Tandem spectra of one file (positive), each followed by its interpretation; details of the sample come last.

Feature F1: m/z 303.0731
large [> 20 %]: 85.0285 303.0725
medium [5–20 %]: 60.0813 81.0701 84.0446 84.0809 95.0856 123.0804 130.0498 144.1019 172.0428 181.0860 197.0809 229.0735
By mass alone: 130.0498 C5H8NO3+, 95.0856 C7H11+, 85.0285 C4H5O2+, 84.0809 C5H10N+, 84.0446 C4H6NO+, 81.0701 C6H9+, 60.0813 C3H10N+. tR 1.5 min.

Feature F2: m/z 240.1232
large [> 20 %]: 105.0335 [C7H5O+ loss of C5H13NO3] 112.0216 130.0499 [C5H8NO3+ loss of C7H10O] 134.0964 [C9H12N+ loss of C3H6O4] 140.0706 [C7H10NO2+ loss of C5H8O2] 240.1229 [C12H18NO4+ (precursor)]
medium [5–20 %]: 55.0548 [C4H7+ loss of C8H11NO4] 84.0446 [C4H6NO+ loss of C8H12O3] 84.0809 [C5H10N+ loss of C7H8O4] 88.0394 [C3H6NO2+ loss of C9H12O2] 101.0597 [C5H9O2+ loss of C7H9NO2] 194.0810 [C10H12NO3+ loss of C2H6O] 197.1284 222.1122 [C12H16NO3+ loss of H2O]
Best ion formula, uncertain: C12H18NO4+. tR 1.5 min.

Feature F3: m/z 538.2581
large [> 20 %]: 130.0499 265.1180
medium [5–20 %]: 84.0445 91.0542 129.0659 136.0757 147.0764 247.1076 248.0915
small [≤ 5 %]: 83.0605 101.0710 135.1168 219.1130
By mass alone: 147.0764 C5H11N2O3+, 130.0499 C5H8NO3+, 129.0659 C5H9N2O2+, 91.0542 C7H7+, 84.0445 C4H6NO+. Formula candidates: C26H40N3O7S+ (95% of fragment height). tR 1.8 min.

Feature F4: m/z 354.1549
large [> 20 %]: 151.0391 [C8H7O3+] 354.1549 [C17H24NO7+ (precursor)]
medium [5–20 %]: 60.0813 [C3H10N+] 85.0285 [C4H5O2+] 178.0499 [C9H8NO3+ loss of C8H16O4]
small [≤ 5 %]: 116.0706 120.0807 137.0598 143.0816 144.1020 [C7H14NO2+] 152.0425 161.0923 166.0864 179.0703
Ion C17H24NO7+, likely [M+H]+ of C17H23NO7; structure open. tR 1.8 min.
Possible structures for C17H23NO7 [M+H]+ (probability): 0.19 COc1cc(C(=O)CC(=O)OC(CC(=O)[O-])C[N+](C)(C)C)ccc1O (in silico) | 0.81 not listed

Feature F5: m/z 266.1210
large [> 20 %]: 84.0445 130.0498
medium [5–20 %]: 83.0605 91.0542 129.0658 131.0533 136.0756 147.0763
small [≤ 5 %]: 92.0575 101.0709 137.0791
[M+H]+ of C13H16N2O4, probably Phenylacetylglutamine, NC(=O)CCC(NC(=O)Cc1ccccc1)C(=O)O. Likely class: Carboxylic acids and derivatives. The selected precursor is its M+1 isotope peak. tR 1.5 min.

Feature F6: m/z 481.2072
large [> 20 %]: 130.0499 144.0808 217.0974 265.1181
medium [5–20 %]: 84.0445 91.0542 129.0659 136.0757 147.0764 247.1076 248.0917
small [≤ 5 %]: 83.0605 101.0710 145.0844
By mass alone: 147.0764 C5H11N2O3+, 144.0808 C10H10N+, 130.0499 C5H8NO3+, 129.0659 C5H9N2O2+, 91.0542 C7H7+, 84.0445 C4H6NO+. tR 1.7 min.

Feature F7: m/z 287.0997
large [> 20 %]: 99.0805 [C6H11O+ loss of C7H5N2NaO3] 130.0499 [C5H8NO3+ loss of C8H8NNaO] 270.0735 [C13H13NNaO4+ loss of NH3] 287.0999 [C13H16N2NaO4+ (precursor)]
medium [5–20 %]: 84.0446 [C4H6NO+] 95.0856 [C7H11+ loss of C6H5N2NaO4] 123.0529 [C4H8N2NaO+ loss of C9H8O3] 123.0805 [C8H11O+ loss of C5H5N2NaO3] 129.0659 [C5H9N2O2+ loss of C8H7NaO2] 141.0909 [C8H13O2+ loss of C5H3N2NaO2] 147.0765 [C5H11N2O3+ loss of C8H5NaO] 151.0479 [C5H8N2NaO2+ loss of C8H8O2] 152.0318 [C5H7NNaO3+ loss of C8H9NO] 169.0584 [C5H10N2NaO3+ loss of C8H6O]
Tentatively Phenylacetylglutamine, NC(=O)CCC(NC(=O)Cc1ccccc1)C(=O)O (C13H16N2O4, [M+Na]+). Likely class: Carboxylic acids and derivatives. tR 1.5 min.
Possible structures for C13H16N2O4 [M+Na]+ (probability): 0.65 Phenylacetylglutamine, NC(=O)CCC(NC(=O)Cc1ccccc1)C(=O)O | 0.35 not listed

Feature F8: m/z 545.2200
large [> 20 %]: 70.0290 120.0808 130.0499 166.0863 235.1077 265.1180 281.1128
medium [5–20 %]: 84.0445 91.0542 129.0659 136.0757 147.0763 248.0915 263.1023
By mass alone: 147.0763 C5H11N2O3+, 130.0499 C5H8NO3+, 129.0659 C5H9N2O2+, 120.0808 C8H10N+, 91.0542 C7H7+, 84.0445 C4H6NO+, 70.0290 C3H4NO+. tR 1.5 min.

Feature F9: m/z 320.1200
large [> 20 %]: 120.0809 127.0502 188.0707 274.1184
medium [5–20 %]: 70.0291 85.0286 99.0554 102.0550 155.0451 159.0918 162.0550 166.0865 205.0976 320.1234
By mass alone: 159.0918 C10H11N2+, 155.0451 C6H7N2O3+, 127.0502 C5H7N2O2+, 120.0809 C8H10N+, 102.0550 C4H8NO2+, 99.0554 C4H7N2O+, 85.0286 C4H5O2+, 70.0291 C3H4NO+. tR 1.8 min.

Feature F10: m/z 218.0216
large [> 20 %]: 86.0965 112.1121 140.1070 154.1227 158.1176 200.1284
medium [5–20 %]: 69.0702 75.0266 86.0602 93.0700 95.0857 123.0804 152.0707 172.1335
By mass alone: 86.0602 C4H8NO+, 69.0702 C5H9+. tR 1.5 min.

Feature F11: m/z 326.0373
large [> 20 %]: 150.0551 [C8H8NO2+ loss of C3H4N4OS2] 233.0366 [C9H7N5OS+•] 246.0443 [C10H8N5OS+ loss of CH4O2S] 260.0235 [C10H6N5O2S+ loss of CH6OS] 261.0313 [C10H7N5O2S+•] 308.0264 [C11H10N5O2S2+ loss of H2O] 326.0375 [C11H12N5O3S2+ (precursor)]
medium [5–20 %]: 85.0285 [C4H5O2+] 141.0182 232.0288 [C9H6N5OS+ loss of C2H6O2S] 234.0433 [C9H8N5OS+ loss of C2H4O2S] 279.0240 [C10H9N5OS2+•] 279.9956 [C9H6N5O2S2+ loss of C2H6O] 295.0185 [C10H9N5O2S2+•]
[M+H]+ of C11H11N5O3S2, probably Urothion, CSc1c(C(O)CO)sc2nc3nc(N)[nH]c(=O)c3nc12. tR 1.5 min.
Possible structures for C11H11N5O3S2 [M+H]+ (probability): 0.77 Urothion, CSc1c(C(O)CO)sc2nc3nc(N)[nH]c(=O)c3nc12 | 0.23 not listed

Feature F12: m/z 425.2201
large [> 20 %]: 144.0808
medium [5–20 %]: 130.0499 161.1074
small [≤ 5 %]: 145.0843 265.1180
By mass alone: 161.1074 C10H13N2+, 144.0808 C10H10N+, 130.0499 C5H8NO3+. tR 1.7 min.

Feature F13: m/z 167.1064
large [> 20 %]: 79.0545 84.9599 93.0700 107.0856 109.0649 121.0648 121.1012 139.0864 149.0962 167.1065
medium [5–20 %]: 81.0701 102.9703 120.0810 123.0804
Mass differences fit H2O to 149.0962, CH2O2 to 121.1012, C2H6O to 121.0648, C2H4O2 to 107.0856. By mass alone: 121.1012 C9H13+, 120.0810 C8H10N+, 109.0649 C7H9O+, 107.0856 C8H11+, 93.0700 C7H9+, 81.0701 C6H9+, 79.0545 C6H7+. tR 1.8 min.

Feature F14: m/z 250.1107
large [> 20 %]: 70.0655 [C4H8N+ loss of C6H12O4S] 76.0218 [C2H6NS+ loss of C8H14O4] 112.0757 [C6H10NO+ loss of C4H10O3S] 118.0321 [C4H8NOS+ loss of C6H12O3] 119.0162 [C4H7O2S+ loss of C6H13NO2] 120.0808 [C8H10N+ loss of C2H10O4S] 122.0270 [C3H8NO2S+ loss of C7H12O2] 137.0598 [C8H9O2+ loss of C2H11NO2S] 144.0478 [C6H10NOS+ loss of C4H10O3] 146.0271 [C5H8NO2S+ loss of C5H12O2] 162.0584 [C6H12NO2S+ loss of C4H8O2] 164.0376 [C5H10NO3S+ loss of C5H10O] 191.0373 [C7H11O4S+ loss of C3H9N] 204.0689 [C8H14NO3S+ loss of C2H6O]
Ion C10H20NO4S+, likely [M+H]+ of C10H19NO4S; structure open. Likely class: Carboxylic acids and derivatives. This scan alone may not settle the call. tR 1.4 min.
Possible structures for C10H19NO4S [M+H]+ (probability): 0.23 N-acetylfelinine*, CC(=O)NC(CSC(C)(C)CCO)C(=O)O | 0.77 not listed

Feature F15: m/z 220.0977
large [> 20 %]: 75.0266 84.0446 [C4H6NO+ loss of C8H8O2] 91.0543 [C7H7+ loss of C5H7NO3] 100.0758 [C5H10NO+ loss of C7H4O2] 102.0550 [C4H8NO2+ loss of C8H6O] 105.0336 [C7H5O+ loss of C5H9NO2] 136.0757 [C8H10NO+ loss of C4H4O2] 154.0864 [C8H12NO2+ loss of C4H2O] 158.0601 [C10H8NO+ loss of C2H6O2] 174.0908 [C11H12NO+ loss of CH2O2] 175.0869 220.0959 [C12H14NO3+ (precursor)]
medium [5–20 %]: 81.0701 [C6H9+ loss of C6H5NO3] 127.0756 [C7H11O2+ loss of C5H3NO]
Best ion formula, uncertain: C12H14NO3+. This scan alone may not settle the call. tR 1.8 min.

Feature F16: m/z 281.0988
large [> 20 %]: 136.0618 [C5H6N5+ loss of C5H7NO4] 162.0412 [C6H4N5O+ loss of C4H9NO3]
medium [5–20 %]: 120.0656 [C4H10NO3+ loss of C6H3N5O] 147.0917 281.0985 [C10H13N6O4+ (precursor)]
small [≤ 5 %]: 137.0664
Tentatively 3-hydroxy-2-(7H-purin-6-ylcarbamoylamino)butanoic acid, CC(O)C(NC(=O)Nc1ncnc2nc[nH]c12)C(=O)O (C10H12N6O4, [M+H]+). tR 1.7 min.
Possible structures for C10H12N6O4 [M+H]+ (probability): 0.66 3-hydroxy-2-(7H-purin-6-ylcarbamoylamino)butanoic acid, CC(O)C(NC(=O)Nc1ncnc2nc[nH]c12)C(=O)O | 0.34 not listed

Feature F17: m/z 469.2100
large [> 20 %]: 130.0500 [C5H8NO3+] 188.0707 [C11H10NO2+] 265.1181 [C13H17N2O4+]
medium [5–20 %]: 84.0445 [C4H6NO+] 91.0543 [C7H7+] 129.0659 [C5H9N2O2+] 136.0758 [C8H10NO+] 146.0601 [C9H8NO+] 147.0764 [C5H11N2O3+] 205.0974 [C11H13N2O2+] 247.1076 [C13H15N2O3+] 248.0915 [C13H14NO4+]
small [≤ 5 %]: 101.0710 189.0740
Best ion formula, uncertain: C24H29N4O6+. tR 1.4 min.

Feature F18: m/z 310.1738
large [> 20 %]: 130.0499 [C5H8NO3+ loss of C10H16N2O]
medium [5–20 %]: 84.0445 [C4H6NO+] 91.0543 [C7H7+] 129.0659 [C5H9N2O2+ loss of C10H15NO2] 136.0757 [C8H10NO+ loss of C7H14N2O3] 147.0765 [C5H11N2O3+ loss of C10H13NO] 180.0114 248.0915 265.1181 [C13H17N2O4+ loss of C2H7N]
small [≤ 5 %]: 101.0710 131.0536 162.0221 206.0270 247.1076 [C13H15N2O3+ loss of C2H9NO]
Ion C15H24N3O4+, likely [M+NH4]+ of C15H20N2O4; structure open. Likely class: Carboxylic acids and derivatives. tR 1.7 min.
Possible structures for C15H20N2O4 [M+NH4]+ (probability): 0.14 Phenyl-butyryl-glutamine, NC(=O)CCC(NC(=O)CCCc1ccccc1)C(=O)O | 0.86 not listed

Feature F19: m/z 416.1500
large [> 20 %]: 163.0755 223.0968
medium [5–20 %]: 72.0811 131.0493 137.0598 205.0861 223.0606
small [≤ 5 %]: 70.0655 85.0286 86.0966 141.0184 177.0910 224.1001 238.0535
By mass alone: 72.0811 C4H10N+. Formula candidates: C17H26N3O7S+ (100% of fragment height). tR 1.8 min.

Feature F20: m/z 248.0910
large [> 20 %]: 84.0445 [C4H6NO+ loss of C9H8O3] 85.0285 [C4H5O2+ loss of C9H9NO2] 91.0543 [C7H7+ loss of C6H7NO4] 130.0499 [C5H8NO3+ loss of C8H6O] 136.0757 [C8H10NO+ loss of C5H4O3]
medium [5–20 %]: 86.0319 102.0550 [C4H8NO2+ loss of C9H6O2] 129.0658 137.0792
small [≤ 5 %]: 83.0605 101.0710 107.0855 149.0962 188.0997
Tentatively N-Phenylacetylglutamic acid, O=C(O)CCC(NC(=O)Cc1ccccc1)C(=O)O or a related isomer (C13H15NO5, [M+H-H2O]+). Likely class: Carboxylic acids and derivatives. tR 1.8 min.
Possible structures for C13H15NO5 [M+H-H2O]+ (probability): 0.44 N-Phenylacetylglutamic acid, O=C(O)CCC(NC(=O)Cc1ccccc1)C(=O)O | 0.56 not listed

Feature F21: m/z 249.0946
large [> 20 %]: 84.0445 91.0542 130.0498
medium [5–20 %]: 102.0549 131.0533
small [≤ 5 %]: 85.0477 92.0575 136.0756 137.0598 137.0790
By mass alone: 130.0498 C5H8NO3+, 102.0549 C4H8NO2+, 91.0542 C7H7+, 84.0445 C4H6NO+. tR 1.6 min.

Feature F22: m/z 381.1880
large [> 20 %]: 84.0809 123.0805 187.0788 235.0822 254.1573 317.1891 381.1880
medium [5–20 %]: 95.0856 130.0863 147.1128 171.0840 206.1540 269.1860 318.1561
By mass alone: 147.1128 C6H15N2O2+, 95.0856 C7H11+, 84.0809 C5H10N+. Formula candidates: C16H33N2O4S2+ (100% of fragment height). tR 1.8 min.

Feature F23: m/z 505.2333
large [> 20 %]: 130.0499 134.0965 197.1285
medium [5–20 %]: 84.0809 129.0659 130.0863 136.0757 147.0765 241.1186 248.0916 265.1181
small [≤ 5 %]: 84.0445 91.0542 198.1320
By mass alone: 147.0765 C5H11N2O3+, 134.0965 C9H12N+, 130.0499 C5H8NO3+, 129.0659 C5H9N2O2+, 84.0809 C5H10N+. Formula candidates: C29H33N2O6+ (94% of fragment height). tR 1.7 min.

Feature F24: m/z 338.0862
large [> 20 %]: 162.0550 [C9H8NO2+ loss of C6H8O6]
medium [5–20 %]: 73.0287 [C3H5O2+] 85.0285 [C4H5O2+] 113.0233 [C5H5O3+] 120.0808 [C8H10N+] 131.0339 [C5H7O4+] 166.0863 [C9H12NO2+ loss of C6H4O6] 338.0870 [C15H16NO8+ (precursor)]
small [≤ 5 %]: 71.0131 127.0503 145.0608 159.0289 [C6H7O5+ loss of C9H9NO3] 163.0586 274.1182
Ion C15H16NO8+, likely [M+H]+ of C15H15NO8; structure open. tR 1.5 min.

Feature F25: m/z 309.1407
large [> 20 %]: 84.0446 [C4H6NO+] 130.0499 [C5H8NO3+ loss of C8H14NNaO2] 134.0601 [C8H8NO+ loss of C5H14NNaO4] 309.1417 [C13H22N2NaO5+ (precursor)]
medium [5–20 %]: 120.0808 [C8H10N+ loss of C5H12NNaO5] 129.0657 [C5H9N2O2+ loss of C8H13NaO3] 147.0765 [C5H11N2O3+ loss of C8H11NaO2] 152.0317 [C5H7NNaO3+ loss of C8H15NO2] 162.0550 [C9H8NO2+ loss of C4H14NNaO3] 169.0584 [C5H10N2NaO3+ loss of C8H12O2] 181.0839 [C8H14NaO3+ loss of C5H8N2O2] 207.1130 [C11H15N2O2+ loss of C2H7NaO3] 265.1180 292.1155 [C13H19NNaO5+ loss of NH3]
Best ion formula, uncertain: C13H22N2NaO5+. tR 1.5 min.

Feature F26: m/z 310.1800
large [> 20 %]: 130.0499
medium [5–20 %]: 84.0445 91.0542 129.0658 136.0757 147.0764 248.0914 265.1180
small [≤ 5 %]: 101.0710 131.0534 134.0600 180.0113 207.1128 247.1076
By mass alone: 147.0764 C5H11N2O3+, 91.0542 C7H7+, 84.0445 C4H6NO+. Formula candidates: C12H28N3O4S+ (72% of fragment height). tR 1.5 min.

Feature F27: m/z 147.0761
large [> 20 %]: 84.0446 [C4H6NO+ loss of CH5NO2] 91.0543 119.0492 130.0499 [C5H8NO3+ loss of NH3]
medium [5–20 %]: 101.0711 [C4H9N2O+ loss of CH2O2] 105.0700 119.0856 123.9645 147.0800
small [≤ 5 %]: 84.0810 102.0549 [C4H8NO2+ loss of CH3NO] 106.0655 118.0653 124.0149
[M+H]+ of C5H10N2O3, probably Glutamine, NC(=O)CCC(N)C(=O)O. Likely class: Carboxylic acids and derivatives. tR 1.8 min.
Possible structures for C5H10N2O3 [M+H]+ (probability): 0.77 Glutamine, NC(=O)CCC(N)C(=O)O | 0.23 not listed

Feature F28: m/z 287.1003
large [> 20 %]: 81.0701 [C6H9+] 99.0805 [C6H11O+ loss of C7H5N2NaO3] 124.0758 [C7H10NO+ loss of C6H6NNaO3] 130.0500 [C5H8NO3+ loss of C8H8NNaO] 141.0910 [C8H13O2+ loss of C5H3N2NaO2] 147.0764 [C5H11N2O3+ loss of C8H5NaO] 158.1178 270.0735 [C13H13NNaO4+ loss of NH3] 287.1001 [C13H16N2NaO4+ (precursor)]
medium [5–20 %]: 95.0856 [C7H11+ loss of C6H5N2NaO4] 123.0528 [C4H8N2NaO+ loss of C9H8O3] 125.0599 [C7H9O2+ loss of C6H7N2NaO2] 129.0657 [C5H9N2O2+ loss of C8H7NaO2] 199.0277
[M+Na]+ of C13H16N2O4; probably Phenylacetylglutamine, NC(=O)CCC(NC(=O)Cc1ccccc1)C(=O)O or a near isomer. tR 1.8 min.
Possible structures for C13H16N2O4 [M+Na]+ (probability): 0.46 Phenylacetylglutamine, NC(=O)CCC(NC(=O)Cc1ccccc1)C(=O)O | 0.54 not listed

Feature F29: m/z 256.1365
large [> 20 %]: 93.0700 [C7H9+ loss of C6H13NO2S] 107.0856 [C8H11+ loss of C5H11NO2S] 125.0961 [C8H13O+ loss of C5H9NOS] 132.0768 135.1168 [C10H15+ loss of C3H7NO2S] 137.0598 [C8H9O2+ loss of C5H13NS] 238.1074
medium [5–20 %]: 84.0810 [C5H10N+ loss of C8H12O2S] 91.0543 [C7H7+ loss of C6H15NO2S] 95.0856 [C7H11+ loss of C6H11NO2S] 105.0701 [C8H9+ loss of C5H13NO2S] 122.0271 [C3H8NO2S+ loss of C10H14] 193.0860 256.1368 [C13H22NO2S+ (precursor)]
Best ion formula, uncertain: C13H22NO2S+. tR 1.8 min.

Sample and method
Sample origin: Homo sapiens
Mass spectrometer: Q Exactive
Preparation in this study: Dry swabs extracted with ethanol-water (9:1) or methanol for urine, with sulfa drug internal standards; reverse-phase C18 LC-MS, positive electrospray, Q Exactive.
Run details: clinical group: healthy; method: C18 positive ESI, Q Exactive; material: urine; extract: methanol
Title: Amerindians UrbanizationGradient
Tags: feces, urine, skin, urban
Repository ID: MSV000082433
